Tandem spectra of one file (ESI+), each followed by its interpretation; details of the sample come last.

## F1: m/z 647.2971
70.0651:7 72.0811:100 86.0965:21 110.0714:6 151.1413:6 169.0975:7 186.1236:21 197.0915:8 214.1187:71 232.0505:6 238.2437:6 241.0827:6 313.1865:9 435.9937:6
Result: Fragments with one fitting formula: 86.0965 C5H12N+, 72.0811 C4H10N+, 70.0651 C4H8N+. No formula scored well. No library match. RT = 0.7 min

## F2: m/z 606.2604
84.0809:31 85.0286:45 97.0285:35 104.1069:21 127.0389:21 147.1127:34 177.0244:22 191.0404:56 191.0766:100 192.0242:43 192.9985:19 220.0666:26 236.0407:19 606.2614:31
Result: Fragments with one fitting formula: 104.1069 C5H14NO+, 85.0286 C4H5O2+, 84.0809 C5H10N+. No formula scored well. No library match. RT = 0.3 min

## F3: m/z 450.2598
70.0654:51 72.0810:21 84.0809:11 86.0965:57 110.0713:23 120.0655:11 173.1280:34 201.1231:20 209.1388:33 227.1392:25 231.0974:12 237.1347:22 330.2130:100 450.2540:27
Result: Fragments with one fitting formula: 86.0965 C5H12N+, 84.0809 C5H10N+, 72.0810 C4H10N+, 70.0654 C4H8N+. Candidate ion formulas, none certain: C23H36N3O6+ (97% of fragment height). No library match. RT = 0.8 min

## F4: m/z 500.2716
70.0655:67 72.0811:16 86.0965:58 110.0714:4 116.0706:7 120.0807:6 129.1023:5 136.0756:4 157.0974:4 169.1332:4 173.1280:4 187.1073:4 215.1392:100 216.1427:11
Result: Ion formula probably C22H38N5O8+. Likely class: Polypeptides. (p = 0.82). RT = 2.3 min.
Fragment ions: 70.0655 = C4H8N+ | 72.0811 = C4H10N+ | 86.0965 = C5H12N+ | 116.0706 = C5H10NO2+ | 129.1023 = C6H13N2O+ | 136.0756 = C8H10NO+ | 215.1392 = C10H19N2O3+

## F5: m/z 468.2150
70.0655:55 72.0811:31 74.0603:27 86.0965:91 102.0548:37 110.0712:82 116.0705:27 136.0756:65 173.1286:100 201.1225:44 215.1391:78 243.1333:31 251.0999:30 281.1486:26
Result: Fragments with one fitting formula: 116.0705 C5H10NO2+, 102.0548 C4H8NO2+, 86.0965 C5H12N+, 74.0603 C3H8NO+, 72.0811 C4H10N+, 70.0655 C4H8N+. No formula scored well. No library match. RT = 0.6 min

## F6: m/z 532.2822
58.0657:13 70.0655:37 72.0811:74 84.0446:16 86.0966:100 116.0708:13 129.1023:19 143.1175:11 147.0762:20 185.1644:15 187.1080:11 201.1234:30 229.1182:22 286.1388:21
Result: Fragments with one fitting formula: 147.0762 C5H11N2O3+, 116.0708 C5H10NO2+, 86.0966 C5H12N+, 84.0446 C4H6NO+, 72.0811 C4H10N+, 70.0655 C4H8N+, 58.0657 C3H8N+. No formula scored well. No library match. RT = 1.8 min

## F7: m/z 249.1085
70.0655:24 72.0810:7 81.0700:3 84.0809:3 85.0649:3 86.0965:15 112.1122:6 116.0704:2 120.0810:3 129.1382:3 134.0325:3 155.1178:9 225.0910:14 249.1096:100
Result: Fragments with one fitting formula: 116.0704 C5H10NO2+, 86.0965 C5H12N+, 84.0809 C5H10N+, 81.0700 C6H9+, 72.0810 C4H10N+, 70.0655 C4H8N+. No formula scored well. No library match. RT = 2.1 min

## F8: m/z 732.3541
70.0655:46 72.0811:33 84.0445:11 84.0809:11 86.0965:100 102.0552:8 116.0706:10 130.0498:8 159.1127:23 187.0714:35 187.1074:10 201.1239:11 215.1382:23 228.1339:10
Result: Fragments with one fitting formula: 130.0498 C5H8NO3+, 116.0706 C5H10NO2+, 102.0552 C4H8NO2+, 86.0965 C5H12N+, 84.0809 C5H10N+, 84.0445 C4H6NO+, 72.0811 C4H10N+, 70.0655 C4H8N+. No formula scored well. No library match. RT = 1.8 min

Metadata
Organism or sample type: Mus musculus
Instrument: Q Exactive
Material: feces
Strain: C57BL/6N
Method: C18 UHPLC, Q Exactive, positive mode
Study: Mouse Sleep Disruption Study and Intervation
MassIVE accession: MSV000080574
